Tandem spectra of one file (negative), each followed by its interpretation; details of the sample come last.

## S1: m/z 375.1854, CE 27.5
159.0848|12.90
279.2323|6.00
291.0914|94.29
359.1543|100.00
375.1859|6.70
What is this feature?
Candidate ion formulas, none certain: C19H27N4O2S-, score 0.19; C18H31O6S-, score 0.09.

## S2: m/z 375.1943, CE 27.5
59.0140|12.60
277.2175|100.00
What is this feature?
Candidate ion formulas, none certain: C18H32O6P-, score 0.60. Top candidate: [M-H]- of C18H33O6P. Assuming C18H32O6P-: assigned ions: 277.2175 C18H29O2-, 59.0140 C2H3O2-. Neutral losses: H3PO4 to 277.2175.

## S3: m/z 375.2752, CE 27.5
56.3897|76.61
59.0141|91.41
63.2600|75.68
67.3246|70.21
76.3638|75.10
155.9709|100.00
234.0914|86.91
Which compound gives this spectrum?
Tentative composition C20H39O6-. Some main peaks are unassigned, so the spectrum may be mixed.

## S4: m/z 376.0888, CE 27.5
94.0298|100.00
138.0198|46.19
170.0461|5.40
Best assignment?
Candidate ion formulas, none certain: C14H18NO11-, score 0.83; C15H22NO6S2-, score 0.15. Top candidate: [M-H]- of C14H19NO11. Assuming C14H18NO11-: peaks explained: 170.0461 C7H8NO4-, 138.0198 C6H4NO3-, 94.0298 C5H4NO-.

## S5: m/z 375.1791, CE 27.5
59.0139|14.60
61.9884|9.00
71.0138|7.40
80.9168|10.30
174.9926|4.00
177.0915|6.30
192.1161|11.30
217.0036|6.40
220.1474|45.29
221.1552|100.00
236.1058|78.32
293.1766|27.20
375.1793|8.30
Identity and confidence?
Small ions: 71.0138 C3H3O2-, 59.0139 C2H3O2-.

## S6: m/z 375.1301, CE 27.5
59.0140|56.49 "C2H3O2-"
71.0139|26.61 "C3H3O2-"
78.9592|18.10
85.0297|8.40 "C4H5O2-"
89.0245|36.60 "C3H5O3-"
96.9602|100.00
96.9697|35.50
101.0244|14.00 "C4H5O3-"
111.0090|27.59 "C5H3O3-"
113.0246|12.10 "C5H5O3-"
117.0347|7.70 "C8H5O-"
119.0350|15.10 "C4H7O4-"
125.0246|9.60 "C6H5O3-"
134.0376|6.20
135.0454|9.10 "C8H7O2-"
145.0297|23.90 "C9H5O2-"
153.0560|6.50 "C8H9O3-"
161.0246|27.20 "C9H5O3-"
162.0325|26.90 "C9H6O3-•"
177.0558|10.70 "C10H9O3- loss of C6H14O7"
180.0428|7.40
195.0666|9.50 "C10H11O4- loss of C6H12O6"
What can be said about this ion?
Tentative composition C16H23O10-.

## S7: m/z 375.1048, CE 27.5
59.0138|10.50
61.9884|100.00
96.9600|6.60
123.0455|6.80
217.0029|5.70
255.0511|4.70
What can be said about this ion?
Small ions: 123.0455 C7H7O2-, 59.0138 C2H3O2-.

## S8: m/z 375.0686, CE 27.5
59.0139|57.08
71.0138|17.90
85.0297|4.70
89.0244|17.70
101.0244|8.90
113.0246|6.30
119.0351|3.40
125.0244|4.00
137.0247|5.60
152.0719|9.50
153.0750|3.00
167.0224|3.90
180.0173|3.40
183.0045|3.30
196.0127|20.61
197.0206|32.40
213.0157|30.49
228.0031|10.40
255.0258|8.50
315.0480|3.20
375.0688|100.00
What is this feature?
Candidate ion formulas, none certain: C13H15N2O11-, score 0.46; C14H19N2O6S2-, score 0.10. Neutral losses: C6H10O5 to 213.0157. Small ions: 152.0719 C8H10NO2-, 125.0244 C6H5O3-, 119.0351 C4H7O4-, 113.0246 C5H5O3-, 101.0244 C4H5O3-, 89.0244 C3H5O3-, 85.0297 C4H5O2-, 71.0138 C3H3O2-, 59.0139 C2H3O2-. Possible markers: 89.0244 (lactate).

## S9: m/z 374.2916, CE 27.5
59.0139|100.00 "C2H3O2-"
Annotation?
Ion C20H40NO5-, likely [M-H]- of C20H41NO5; structure open.

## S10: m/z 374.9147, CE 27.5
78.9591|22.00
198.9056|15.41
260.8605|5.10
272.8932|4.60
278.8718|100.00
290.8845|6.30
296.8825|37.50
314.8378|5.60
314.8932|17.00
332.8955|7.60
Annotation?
Likely inorganic or metal-containing ion.

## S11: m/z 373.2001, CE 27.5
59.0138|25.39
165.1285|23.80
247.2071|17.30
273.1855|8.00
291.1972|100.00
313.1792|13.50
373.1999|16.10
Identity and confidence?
Neutral losses: C2H4O2 to 313.1792. Small ions: 165.1285 C11H17O-, 59.0138 C2H3O2-.

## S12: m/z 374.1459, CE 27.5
59.0139|100.00 "C2H3O2-"
61.9884|54.00
71.0138|26.20 "C3H3O2-"
85.0297|8.70 "C4H5O2-"
89.0245|30.59 "C3H5O3-"
96.9601|5.50
101.0245|12.70 "C4H5O3-"
107.0507|5.90 "C7H7O-"
111.0090|7.50 "C5H3O3-"
113.0246|9.40 "C5H5O3-"
119.0350|11.30 "C4H7O4-"
134.0614|4.20 "C8H8NO-"
135.0453|5.80 "C8H7O2-"
139.0406|6.30 "C7H7O3-"
179.0565|5.10 "C6H11O6- loss of C10H13NO3"
189.0559|18.99 "C11H9O3- loss of C5H15NO6"
Which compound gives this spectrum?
Tentative composition C16H24NO9-.

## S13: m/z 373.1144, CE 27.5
59.0139|60.11 "C2H3O2-"
61.9885|5.00
71.0139|34.91 "C3H3O2-"
73.0297|5.60 "C3H5O2-"
85.0296|15.30 "C4H5O2-"
89.0245|19.60 "C3H5O3-"
95.0140|5.50 "C5H3O2-"
96.9602|5.00
101.0245|18.40 "C4H5O3-"
107.0504|46.90 "C7H7O-"
108.0219|23.10 "C6H4O2-•"
113.0247|11.90 "C5H5O3-"
119.0351|5.40 "C4H7O4-"
123.0093|5.80
123.0452|14.70 "C7H7O2-"
149.0245|5.80 "C8H5O3-"
150.0324|20.50 "C8H6O3-•"
151.0402|32.69 "C8H7O3-"
161.0453|9.80 "C6H9O5-"
178.0273|77.39 "C9H6O4-•"
193.0508|100.00 "C10H9O4- loss of C6H12O6"
373.1146|5.40 "C16H21O10- (precursor)"
Identity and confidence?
Tentative composition C16H21O10-.

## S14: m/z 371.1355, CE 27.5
81.0345|7.20 "C5H5O-"
123.0817|4.10 "C8H11O-"
125.0245|6.20 "C6H5O3-"
125.0608|8.80 "C7H9O2-"
165.0922|37.79 "C10H13O2-"
209.0822|100.00 "C11H13O4- loss of C6H10O5"
Best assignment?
Tentatively 1-[(3-methylbutanoyl)phloroglucinyl]-glucopyranoside, CC(C)CC(=O)c1c(O)cc(O)cc1OC1OC(CO)C(O)C(O)C1O or a related isomer (C17H24O9, [M-H]-). Class: Organooxygen compounds.
Structure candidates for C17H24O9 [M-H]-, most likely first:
- 1-[(pentanoyl)-phloroglucinyl]-glucopyranoside, CCCCC(=O)c1c(O)cc(O)cc1OC1OC(CO)C(O)C(O)C1O, p=6%
- 1-[(3-methylbutanoyl)phloroglucinyl]-glucopyranoside, CC(C)CC(=O)c1c(O)cc(O)cc1OC1OC(CO)C(O)C(O)C1O, p=4%
- other, p=90%

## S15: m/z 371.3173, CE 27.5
59.0139|100.00 "C2H3O2-"
Which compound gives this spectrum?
Tentative composition C22H43O4-.

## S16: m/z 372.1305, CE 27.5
59.0139|10.80 "C2H3O2-"
107.0504|23.00 "C7H7O-"
133.0297|6.70 "C8H5O2-"
150.0562|100.00 "C8H8NO2-"
Annotation?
Tentative composition C16H22NO9-.

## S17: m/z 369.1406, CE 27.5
59.0139|8.00 "C2H3O2-"
73.0295|68.31 "C3H5O2-"
96.9602|4.50
99.0088|8.30 "C4H3O3-"
117.0194|100.00 "C4H5O4-"
Which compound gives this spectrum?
Tentative composition C14H25O11-.

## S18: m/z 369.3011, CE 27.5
193.1236|32.91 "C12H17O2- loss of C10H24O2"
307.3014|85.60 "C21H39O- loss of CH2O3"
351.2919|25.29 "C22H39O3- loss of H2O"
369.3017|100.00 "C22H41O4- (precursor)"
Which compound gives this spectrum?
[M-H]- of C22H42O4; probably Docosanedioate, O=C(O)CCCCCCCCCCCCCCCCCCCCC(=O)O or a near isomer. Class: Fatty Acyls.
Structure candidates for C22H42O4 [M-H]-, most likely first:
- Docosanedioate, O=C(O)CCCCCCCCCCCCCCCCCCCCC(=O)O, p=73%
- other, p=27%

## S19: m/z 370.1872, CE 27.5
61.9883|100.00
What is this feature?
Tentative composition C18H28NO7-.

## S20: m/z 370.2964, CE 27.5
59.0139|100.00 "C2H3O2-"
Which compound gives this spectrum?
Tentative composition C21H40NO4-.

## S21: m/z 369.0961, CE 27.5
57.0346|9.40 "C3H5O-"
59.0138|100.00 "C2H3O2-"
61.9884|14.79
71.0139|42.50 "C3H3O2-"
83.0139|9.80 "C4H3O2-"
85.0295|37.79 "C4H5O2-"
87.0088|13.10 "C3H3O3-"
89.0244|50.49 "C3H5O3-"
101.0246|29.20 "C4H5O3-"
111.0091|12.50 "C5H3O3-"
113.0245|19.90 "C5H5O3-"
119.0350|19.20 "C4H7O4-"
129.0195|9.40 "C5H5O4-"
135.0453|20.50 "C8H7O2-"
149.0089|5.50 "C4H5O6-"
153.0560|17.50 "C8H9O3-"
161.0457|9.10 "C6H9O5-"
179.0356|7.90 "C9H7O4- loss of C5H15ClO5"
179.0558|5.30 "C6H11O6- loss of C8H11ClO3"
223.0456|10.40 "C7H11O8- loss of C7H11ClO"
309.1558|12.30
333.1196|85.60 "C14H21O9- loss of HCl"
Annotation?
Tentative composition C14H22ClO9-.

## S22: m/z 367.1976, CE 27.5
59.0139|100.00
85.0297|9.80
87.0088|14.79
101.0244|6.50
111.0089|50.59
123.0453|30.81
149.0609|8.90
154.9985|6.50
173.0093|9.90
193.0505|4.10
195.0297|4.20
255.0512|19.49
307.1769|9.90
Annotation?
Small ions: 123.0453 C7H7O2-, 111.0089 C5H3O3-, 101.0244 C4H5O3-, 87.0088 C3H3O3-, 85.0297 C4H5O2-, 59.0139 C2H3O2-.

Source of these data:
Source given for the study: Cercis glabra
Instrument: Q Exactive
Study: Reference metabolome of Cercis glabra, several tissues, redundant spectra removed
